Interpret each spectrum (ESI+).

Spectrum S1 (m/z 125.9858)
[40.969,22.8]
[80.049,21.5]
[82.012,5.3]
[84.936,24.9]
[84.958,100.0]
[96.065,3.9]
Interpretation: Reads as inorganic or metal-containing ion. Retention 1.9 min.

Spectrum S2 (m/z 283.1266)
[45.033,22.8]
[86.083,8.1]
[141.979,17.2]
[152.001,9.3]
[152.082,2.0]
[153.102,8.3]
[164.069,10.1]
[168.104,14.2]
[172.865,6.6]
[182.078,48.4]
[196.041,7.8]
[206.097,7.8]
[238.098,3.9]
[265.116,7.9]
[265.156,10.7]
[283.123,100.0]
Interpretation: Precursor loses H2O to 265.116. Low-mass fragments fit 45.033 C2H5O+. Retention 1.9 min.

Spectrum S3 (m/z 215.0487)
[98.007,2.3]
[125.070,22.7] C6H9N2O+ (C2H2O2S lost)
[169.060,100.0] C7H9N2O3+ (CH2S lost)
[215.047,34.3] C8H11N2O3S+ (precursor)
Interpretation: Ion formula probably C8H11N2O3S+. Retention 1.9 min.

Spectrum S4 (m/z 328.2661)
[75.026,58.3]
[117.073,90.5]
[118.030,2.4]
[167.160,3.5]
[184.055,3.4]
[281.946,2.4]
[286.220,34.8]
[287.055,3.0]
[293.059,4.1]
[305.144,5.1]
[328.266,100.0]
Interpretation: Precursor loses C3H6 to 286.220. Ranked ion formulas (unconfirmed): C19H38NOS+, score 0.24. Retention 1.9 min.

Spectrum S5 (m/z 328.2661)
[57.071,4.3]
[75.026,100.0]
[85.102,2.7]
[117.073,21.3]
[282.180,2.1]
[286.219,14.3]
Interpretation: Precursor loses C3H6 to 286.219. Ranked ion formulas (unconfirmed): C19H38NOS+, score 0.27. Retention 1.9 min.

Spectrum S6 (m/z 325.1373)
[67.052,2.4]
[71.067,4.1]
[107.059,5.6] C4H8N2Na+
[108.041,12.8] C4H7NNaO+
[109.049,6.6] C3H9O4+
[113.059,2.1] C6H9O2+
[122.056,3.3]
[123.065,7.5] C4H11O4+
[125.070,1.9]
[135.041,6.2] C6H8NaO2+ (C7H14N2O4 lost)
[135.053,2.9] C5H8N2NaO+ (C8H14O5 lost)
[136.037,29.2] C5H7NNaO2+ (C8H15NO4 lost)
[137.068,2.7] C5H10N2NaO+ (C8H12O5 lost)
[150.052,5.1] C6H9NNaO2+ (C7H13NO4 lost)
[153.051,17.2] C3H9N2O5+ (C10H13NaO lost)
[179.077,2.4]
[195.073,13.4] C7H12N2NaO3+ (C6H10O3 lost)
[196.080,4.0] C6H14NO6+ (C7H8NNa lost)
[197.088,3.7]
[211.105,2.3] C8H16N2NaO3+ (C5H6O3 lost)
[213.083,26.9] C7H14N2NaO4+ (C6H8O2 lost)
[237.119,9.1]
[263.088,2.4] C12H16NaO5+ (CH6N2O lost)
[283.126,8.1] C11H20N2NaO5+ (C2H2O lost)
[289.125,1.6]
[295.126,10.9] C12H20N2NaO5+ (CH2O lost)
[307.127,4.0] C13H20N2NaO5+ (H2O lost)
[325.137,100.0] C13H22N2NaO6+ (precursor)
Interpretation: Likely CC(=O)NC(CCCN(O)C(=O)C=C(C)CCO)C(=O)O (C13H22N2O6, [M+Na]+). Retention 1.9 min.
Structure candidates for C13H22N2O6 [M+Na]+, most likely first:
  CC(=O)NC(CCCN(O)C(=O)C=C(C)CCO)C(=O)O 74%
  something else 26%

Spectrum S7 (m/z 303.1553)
[113.060,5.3] C6H9O2+ (C7H14N2O4 lost)
[114.055,9.2] C5H8NO2+ (C8H15NO4 lost)
[116.070,2.2]
[131.082,49.3] C5H11N2O2+ (C8H12O4 lost)
[155.081,3.0]
[173.092,100.0] C7H13N2O3+ (C6H10O3 lost)
[191.103,27.8] C7H15N2O4+ (C6H8O2 lost)
[303.156,6.3] C13H23N2O6+ (precursor)
Interpretation: Likely CC(=O)NC(CCCN(O)C(=O)C=C(C)CCO)C(=O)O (C13H22N2O6, [M+H]+). Retention 1.9 min.
Structure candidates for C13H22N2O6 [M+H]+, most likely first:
  CC(=O)NC(CCCN(O)C(=O)C=C(C)CCO)C(=O)O 72%
  something else 28%

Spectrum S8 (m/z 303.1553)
[41.038,20.4] C3H5+
[43.018,19.1] C2H3O+
[44.049,2.3]
[55.018,4.2] C3H3O+
[57.033,3.1]
[57.069,17.9] C4H9+
[65.038,2.1]
[67.054,33.6] C5H7+
[68.049,14.2] C4H6N+
[69.033,12.6] C4H5O+
[69.056,3.4]
[70.065,50.8] C4H8N+
[71.049,18.6] C4H7O+
[74.023,2.9]
[85.064,7.6] C5H9O+
[86.060,100.0] C4H8NO+
[95.050,13.1] C6H7O+
[95.965,2.2]
[96.044,2.5]
[113.059,14.5] C6H9O2+ (C7H14N2O4 lost)
[113.070,4.6] C5H9N2O+ (C8H14O5 lost)
[114.054,44.6] C5H8NO2+ (C8H15NO4 lost)
[116.071,6.2] C5H10NO2+ (C8H13NO4 lost)
[131.082,19.7] C5H11N2O2+ (C8H12O4 lost)
[132.065,5.5] C5H10NO3+ (C8H13NO3 lost)
Interpretation: [M+H]+ of C13H22N2O6; best candidate, uncertain: CC(=O)NC(CCCN(O)C(=O)C=C(C)CCO)C(=O)O. Class: Carboxylic acids and derivatives. Retention 2.0 min.
Structure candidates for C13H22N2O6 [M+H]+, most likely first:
  CC(=O)NC(CCCN(O)C(=O)C=C(C)CCO)C(=O)O 54%
  something else 46%

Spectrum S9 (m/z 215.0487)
[117.066,2.1]
[125.070,30.2] C6H9N2O+ (C2H2O2S lost)
[141.066,2.1]
[154.083,2.5]
[169.061,100.0] C7H9N2O3+ (CH2S lost)
[170.066,3.1]
[215.048,19.1] C8H11N2O3S+ (precursor)
Interpretation: Ion formula probably C8H11N2O3S+. Retention 2.0 min.

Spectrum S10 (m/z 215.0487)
[97.075,11.4] C5H9N2+ (C3H2O3S lost)
[125.070,100.0] C6H9N2O+ (C2H2O2S lost)
[141.067,6.4]
[151.049,12.2]
[151.084,2.7]
[169.060,75.5] C7H9N2O3+ (CH2S lost)
Interpretation: Ion formula probably C8H11N2O3S+. Retention 2.0 min.

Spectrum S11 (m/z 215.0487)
[41.037,10.8] C3H5+ (C5H6N2O3S lost)
[43.054,6.9] C3H7+ (C5H4N2O3S lost)
[55.053,9.6]
[56.049,34.9] C3H6N+ (C5H5NO3S lost)
[68.051,6.4]
[70.064,16.9] C4H8N+ (C4H3NO3S lost)
[78.984,12.4] CH3O2S+ (C7H8N2O lost)
[79.922,2.1]
[82.052,3.3]
[95.060,35.7] C5H7N2+ (C3H4O3S lost)
[96.927,4.7]
[97.075,100.0] C5H9N2+ (C3H2O3S lost)
[123.057,12.7]
[125.071,64.3] C6H9N2O+ (C2H2O2S lost)
[141.066,16.0] C6H9N2O2+ (C2H2OS lost)
[151.048,13.6]
Interpretation: Ion formula probably C8H11N2O3S+. Retention 2.0 min.

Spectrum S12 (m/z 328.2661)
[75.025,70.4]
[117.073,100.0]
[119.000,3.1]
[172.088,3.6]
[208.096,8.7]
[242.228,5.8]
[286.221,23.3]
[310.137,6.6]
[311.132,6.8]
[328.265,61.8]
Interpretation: Precursor loses C3H6 to 286.221. Ranked ion formulas (unconfirmed): C19H38NOS+, score 0.27. Retention 2.0 min.

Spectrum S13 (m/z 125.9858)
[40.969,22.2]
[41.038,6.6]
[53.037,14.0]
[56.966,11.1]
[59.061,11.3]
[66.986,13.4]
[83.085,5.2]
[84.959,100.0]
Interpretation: Reads as inorganic or metal-containing ion. Retention 2.0 min.

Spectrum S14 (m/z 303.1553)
[67.054,2.9]
[70.065,2.1]
[85.064,4.0]
[86.060,9.0] C4H8NO+
[95.049,2.3]
[113.059,13.8] C6H9O2+ (C7H14N2O4 lost)
[114.055,17.8] C5H8NO2+ (C8H15NO4 lost)
[116.070,3.6]
[131.081,100.0] C5H11N2O2+ (C8H12O4 lost)
[155.081,2.1]
[173.092,9.1] C7H13N2O3+ (C6H10O3 lost)
Interpretation: [M+H]+ of C13H22N2O6; best candidate, uncertain: CC(=O)NC(CCCN(O)C(=O)C=C(C)CCO)C(=O)O. Retention 2.0 min.
Structure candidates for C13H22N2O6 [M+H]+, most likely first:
  CC(=O)NC(CCCN(O)C(=O)C=C(C)CCO)C(=O)O 68%
  something else 32%

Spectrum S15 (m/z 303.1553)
[41.038,13.8] C3H5+
[43.017,13.3] C2H3O+
[55.054,3.9]
[56.049,2.0]
[57.069,7.0] C4H9+
[65.038,2.8]
[67.054,20.9] C5H7+
[68.049,12.5] C4H6N+
[69.033,5.3] C4H5O+
[70.065,20.8] C4H8N+
[71.050,5.8] C4H7O+
[74.023,2.5]
[85.066,3.4]
[86.060,100.0] C4H8NO+
[95.049,8.5] C6H7O+
[113.069,3.3]
[114.054,36.5] C5H8NO2+ (C8H15NO4 lost)
[116.070,4.6] C5H10NO2+ (C8H13NO4 lost)
[131.081,11.5] C5H11N2O2+ (C8H12O4 lost)
Interpretation: [M+H]+ of C13H22N2O6; best candidate, uncertain: CC(=O)NC(CCCN(O)C(=O)C=C(C)CCO)C(=O)O. Class: Carboxylic acids and derivatives. Retention 2.0 min.
Structure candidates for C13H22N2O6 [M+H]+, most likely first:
  CC(=O)NC(CCCN(O)C(=O)C=C(C)CCO)C(=O)O 54%
  something else 46%

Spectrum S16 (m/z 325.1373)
[41.039,27.6] C3H5+
[43.018,68.5] C2H3O+
[52.015,8.3] CH3NNa+
[67.053,100.0] C5H7+
[69.031,28.3] C2H6NaO+
[71.049,36.4] C4H7O+
[84.046,32.0]
[87.045,42.6] C4H7O2+
[92.048,40.4] C4H7NNa+
[96.063,64.2]
[99.041,11.5] C3H8NaO2+
[108.041,56.7] C4H7NNaO+
[110.069,71.4]
[122.085,3.7]
[122.989,15.8]
[123.073,82.2]
[124.105,17.4]
[142.087,31.6] C7H12NO2+ (C6H10NNaO4 lost)
[143.078,20.2] C4H12N2NaO2+ (C9H10O4 lost)
[160.967,17.4]
[166.062,35.9]
[167.151,37.0]
[187.087,26.8] C11H11N2O+ (C2H11NaO5 lost)
[195.075,82.6]
[274.065,35.4]
[325.137,12.4] C13H22N2NaO6+ (precursor)
Interpretation: Likely CC(=O)NC(CCCN(O)C(=O)C=C(C)CCO)C(=O)O (C13H22N2O6, [M+Na]+). A better scan would help confirm this. Retention 2.0 min.
Structure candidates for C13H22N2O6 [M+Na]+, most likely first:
  CC(=O)NC(CCCN(O)C(=O)C=C(C)CCO)C(=O)O 71%
  something else 29%

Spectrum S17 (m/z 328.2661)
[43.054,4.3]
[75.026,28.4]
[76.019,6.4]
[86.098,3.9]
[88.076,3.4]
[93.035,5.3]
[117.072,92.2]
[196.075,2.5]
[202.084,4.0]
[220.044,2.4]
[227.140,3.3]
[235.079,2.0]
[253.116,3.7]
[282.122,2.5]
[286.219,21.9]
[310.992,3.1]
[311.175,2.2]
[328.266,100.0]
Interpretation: Precursor loses C3H6 to 286.219. Ranked ion formulas (unconfirmed): C19H38NOS+, score 0.30. Retention 2.0 min.

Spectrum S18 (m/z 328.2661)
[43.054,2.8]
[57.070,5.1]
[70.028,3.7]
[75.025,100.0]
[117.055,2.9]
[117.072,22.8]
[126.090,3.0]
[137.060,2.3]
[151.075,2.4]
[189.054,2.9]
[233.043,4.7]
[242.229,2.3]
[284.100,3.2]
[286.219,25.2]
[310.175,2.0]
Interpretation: Precursor loses C3H6 to 286.219. Low-mass fragments fit 57.070 C4H9+. Ranked ion formulas (unconfirmed): C19H38NOS+, score 0.27. Retention 2.0 min.

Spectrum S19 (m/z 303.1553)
[113.059,12.6] C6H9O2+ (C7H14N2O4 lost)
[114.054,5.0] C5H8NO2+ (C8H15NO4 lost)
[131.081,49.5] C5H11N2O2+ (C8H12O4 lost)
[173.092,100.0] C7H13N2O3+ (C6H10O3 lost)
[191.103,36.0] C7H15N2O4+ (C6H8O2 lost)
[303.154,13.7] C13H23N2O6+ (precursor)
Interpretation: Likely CC(=O)NC(CCCN(O)C(=O)C=C(C)CCO)C(=O)O (C13H22N2O6, [M+H]+). Retention 2.0 min.
Structure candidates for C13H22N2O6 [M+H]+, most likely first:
  CC(=O)NC(CCCN(O)C(=O)C=C(C)CCO)C(=O)O 72%
  something else 28%

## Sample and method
Sample origin: Penicillium atrosanguineum
Instrument: 6545 Q-TOF LC/MS
Preparation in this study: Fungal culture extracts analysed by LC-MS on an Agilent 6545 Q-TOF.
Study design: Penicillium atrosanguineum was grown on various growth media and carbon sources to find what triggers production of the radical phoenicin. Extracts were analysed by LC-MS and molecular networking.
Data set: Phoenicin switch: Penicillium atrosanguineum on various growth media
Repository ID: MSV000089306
